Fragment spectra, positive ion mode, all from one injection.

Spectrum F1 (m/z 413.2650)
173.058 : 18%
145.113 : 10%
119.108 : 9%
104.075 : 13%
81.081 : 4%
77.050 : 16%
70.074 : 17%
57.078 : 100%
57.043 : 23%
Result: Tentative composition C24H38NaO4+. This scan alone may not settle the call. Some main peaks are unassigned, so the spectrum may be mixed. It comes off at 188 s.

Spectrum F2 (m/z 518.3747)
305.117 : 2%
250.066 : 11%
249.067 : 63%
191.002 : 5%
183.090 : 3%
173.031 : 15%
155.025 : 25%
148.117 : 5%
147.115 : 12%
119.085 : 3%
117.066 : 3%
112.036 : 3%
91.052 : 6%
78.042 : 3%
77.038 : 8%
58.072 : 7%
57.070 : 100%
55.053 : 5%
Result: Ion C31H53NO3P+, likely [M+NH4]+ of C31H49O3P; structure open. Confidence 0.85. It comes off at 189 s.
Peak assignments: 55.053 = C4H7+ | 57.070 = C4H9+ | 77.038 = C6H5+

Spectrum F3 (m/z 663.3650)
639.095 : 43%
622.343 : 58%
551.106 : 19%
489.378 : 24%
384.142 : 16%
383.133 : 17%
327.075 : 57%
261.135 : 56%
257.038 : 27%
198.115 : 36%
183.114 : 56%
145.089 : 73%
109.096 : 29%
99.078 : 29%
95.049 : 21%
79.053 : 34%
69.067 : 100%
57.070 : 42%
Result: Fragments with one fitting formula: 57.070 C4H9+. It comes off at 191 s.

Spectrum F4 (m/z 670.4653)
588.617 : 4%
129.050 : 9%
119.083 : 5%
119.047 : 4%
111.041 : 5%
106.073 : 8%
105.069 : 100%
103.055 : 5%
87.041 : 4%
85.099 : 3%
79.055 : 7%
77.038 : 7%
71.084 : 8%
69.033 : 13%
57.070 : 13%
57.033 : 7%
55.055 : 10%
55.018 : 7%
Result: Tentative composition C40H64NO7+. Confidence 0.54. It comes off at 191 s.
Peak assignments: 55.018 = C3H3O+ | 55.055 = C4H7+ | 57.033 = C3H5O+ | 57.070 = C4H9+ | 69.033 = C4H5O+ | 71.084 = C5H11+ | 77.038 = C6H5+ | 79.055 = C6H7+ | 103.055 = C8H7+ | 105.069 = C8H9+ | 119.047 = C8H7O+
Ranked candidates for C40H60O7 [M+NH4]+: CCCCCCCCCCCCCCCCCC(=O)OCC(O)C1OC(c2ccc(C)cc2)OC2COC(c3ccc(C)cc3)OC21 (0.38) | other (0.62)

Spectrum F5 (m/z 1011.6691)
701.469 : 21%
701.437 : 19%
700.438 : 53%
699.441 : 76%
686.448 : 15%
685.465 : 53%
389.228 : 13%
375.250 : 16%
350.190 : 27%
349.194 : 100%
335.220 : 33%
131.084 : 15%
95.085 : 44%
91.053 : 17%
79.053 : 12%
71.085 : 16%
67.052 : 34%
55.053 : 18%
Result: Tentative composition C57H96NaO13+. It comes off at 192 s.
Peak assignments: 55.053 = C4H7+ | 71.085 = C5H11+ | 95.085 = C7H11+ | 701.437 = C35H66NaO12+ | 701.469 = C43H66NaO6+

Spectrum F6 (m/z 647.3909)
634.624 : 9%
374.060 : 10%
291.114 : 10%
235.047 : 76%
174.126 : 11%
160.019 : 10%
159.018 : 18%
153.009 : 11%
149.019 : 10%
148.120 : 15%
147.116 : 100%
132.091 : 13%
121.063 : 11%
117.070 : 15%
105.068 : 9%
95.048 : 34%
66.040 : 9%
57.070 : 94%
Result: Fragments with one fitting formula: 117.070 C9H9+, 57.070 C4H9+. It comes off at 192 s.

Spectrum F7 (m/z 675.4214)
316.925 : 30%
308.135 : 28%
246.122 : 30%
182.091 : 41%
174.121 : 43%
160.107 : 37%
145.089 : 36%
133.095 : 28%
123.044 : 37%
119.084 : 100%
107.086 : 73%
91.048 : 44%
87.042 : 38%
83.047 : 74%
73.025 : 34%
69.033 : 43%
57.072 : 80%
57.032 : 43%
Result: Fragments with one fitting formula: 107.086 C8H11+, 87.042 C4H7O2+. It comes off at 193 s.

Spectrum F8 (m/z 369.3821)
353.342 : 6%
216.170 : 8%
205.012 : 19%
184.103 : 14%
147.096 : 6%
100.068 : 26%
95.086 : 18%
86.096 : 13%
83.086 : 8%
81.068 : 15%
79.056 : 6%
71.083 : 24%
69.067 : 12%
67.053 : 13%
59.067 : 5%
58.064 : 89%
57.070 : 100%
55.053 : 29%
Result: Fragments with one fitting formula: 95.086 C7H11+, 86.096 C5H12N+, 83.086 C6H11+, 58.064 C3H8N+, 57.070 C4H9+, 55.053 C4H7+. Tentative formulas, best first: C23H49N2O+ (score 0.39, explains 48%). It comes off at 199 s.

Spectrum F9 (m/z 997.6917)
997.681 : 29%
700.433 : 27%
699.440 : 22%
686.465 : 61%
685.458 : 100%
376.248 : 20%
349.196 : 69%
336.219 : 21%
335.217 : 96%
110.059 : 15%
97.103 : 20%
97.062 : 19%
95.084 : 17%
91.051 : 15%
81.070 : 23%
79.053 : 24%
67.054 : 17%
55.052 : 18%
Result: Ion C57H98NaO12+, likely [M+Na]+ of C57H98O12; structure open. Confidence 0.91. It comes off at 202 s.
Peak assignments: 55.052 = C4H7+ | 67.054 = C5H7+ | 81.070 = C6H9+ | 97.062 = C4H10NaO+ | 335.217 = C18H32NaO4+ | 685.458 = C39H66NaO8+ | 997.681 = precursor

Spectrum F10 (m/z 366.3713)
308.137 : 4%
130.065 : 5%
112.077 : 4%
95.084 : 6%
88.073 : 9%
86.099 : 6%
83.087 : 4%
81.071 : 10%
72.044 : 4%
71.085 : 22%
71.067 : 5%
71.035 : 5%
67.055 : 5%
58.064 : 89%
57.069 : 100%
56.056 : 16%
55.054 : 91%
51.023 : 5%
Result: Tentative composition C24H48NO+. Confidence 0.51. It comes off at 203 s.
Peak assignments: 51.023 = C4H3+ | 55.054 = C4H7+ | 57.069 = C4H9+ | 58.064 = C3H8N+ | 67.055 = C5H7+ | 71.085 = C5H11+ | 72.044 = C3H6NO+ | 95.084 = C7H11+

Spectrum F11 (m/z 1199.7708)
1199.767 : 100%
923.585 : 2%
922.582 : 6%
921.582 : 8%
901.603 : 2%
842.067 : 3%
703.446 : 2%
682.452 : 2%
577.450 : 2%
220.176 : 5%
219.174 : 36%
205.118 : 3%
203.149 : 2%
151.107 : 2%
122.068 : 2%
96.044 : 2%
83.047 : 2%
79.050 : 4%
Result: Likely Antioxidant 1010, CC(C)(C)c1cc(CCC(=O)OCC(COC(=O)CCc2cc(C(C)(C)C)c(O)c(C(C)(C)C)c2)(COC(=O)CCc2cc(C(C)(C)C)c(O)c(C(C)(C)C)c2)COC(=O)CCc2cc(C(C)(C)C)c(O)c(C(C)(C)C)c2)cc(C(C)(C)C)c1O (C73H108O12, [M+Na]+). Class: Carboxylic acids and derivatives. This scan alone may not settle the call. Confidence 0.86. It comes off at 206 s.
Peak assignments: 83.047 = C3H8NaO+ | 151.107 = C8H16NaO+ | 205.118 = C11H18NaO2+ | 219.174 = C15H23O+ (*Cc1cc(C(C)(C)C)c(O)c(C(C)(C)C)c1) | 1199.767 = precursor
Ranked candidates for C73H108O12 [M+Na]+: Antioxidant 1010, CC(C)(C)c1cc(CCC(=O)OCC(COC(=O)CCc2cc(C(C)(C)C)c(O)c(C(C)(C)C)c2)(COC(=O)CCc2cc(C(C)(C)C)c(O)c(C(C)(C)C)c2)COC(=O)CCc2cc(C(C)(C)C)c(O)c(C(C)(C)C)c2)cc(C(C)(C)C)c1O (0.86) | other (0.14)

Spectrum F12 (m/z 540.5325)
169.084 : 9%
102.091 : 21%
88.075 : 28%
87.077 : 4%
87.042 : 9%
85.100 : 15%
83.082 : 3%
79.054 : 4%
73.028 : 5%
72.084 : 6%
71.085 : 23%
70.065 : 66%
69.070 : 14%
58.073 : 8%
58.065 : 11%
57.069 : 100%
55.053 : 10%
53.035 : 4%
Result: Tentative formulas, best first: C34H70NO3+ (score 0.81, explains 80%). If right, neutral C34H69NO3, [M+H]+. Assuming C34H70NO3+: fragments: 102.091 C5H12NO+, 88.075 C4H10NO+, 87.042 C4H7O2+, 85.100 C6H13+, 79.054 C6H7+, 73.028 C3H5O2+, 71.085 C5H11+, 70.065 C4H8N+, 69.070 C5H9+, 58.065 C3H8N+, 57.069 C4H9+, 55.053 C4H7+. It comes off at 208 s.

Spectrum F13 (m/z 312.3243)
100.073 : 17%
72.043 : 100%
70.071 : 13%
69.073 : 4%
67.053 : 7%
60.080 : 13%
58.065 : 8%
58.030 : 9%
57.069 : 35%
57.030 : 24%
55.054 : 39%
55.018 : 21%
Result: Ion C20H42NO+, likely [M+H]+ of C20H41NO; structure open. Confidence 0.87. It comes off at 210 s.
Peak assignments: 55.018 = C3H3O+ | 55.054 = C4H7+ | 57.069 = C4H9+ | 58.030 = C2H4NO+ | 58.065 = C3H8N+ | 60.080 = C3H10N+ | 67.053 = C5H7+ | 72.043 = C3H6NO+

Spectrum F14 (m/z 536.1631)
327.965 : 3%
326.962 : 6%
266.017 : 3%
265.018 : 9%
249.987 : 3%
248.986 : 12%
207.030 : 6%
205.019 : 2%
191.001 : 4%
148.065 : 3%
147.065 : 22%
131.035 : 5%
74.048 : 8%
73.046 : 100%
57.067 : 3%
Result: Likely siloxane background ion. Confidence 0.95. It comes off at 211 s.

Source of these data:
Organism or sample type: Antarctic bacteria
Acquired on: Agilent QTOF
Study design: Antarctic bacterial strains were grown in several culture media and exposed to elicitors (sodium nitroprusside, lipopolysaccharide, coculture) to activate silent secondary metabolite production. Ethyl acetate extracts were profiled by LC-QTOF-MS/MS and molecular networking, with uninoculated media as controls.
Treatment: lipopolysaccharide (LPS)
Medium: ISP4
Study: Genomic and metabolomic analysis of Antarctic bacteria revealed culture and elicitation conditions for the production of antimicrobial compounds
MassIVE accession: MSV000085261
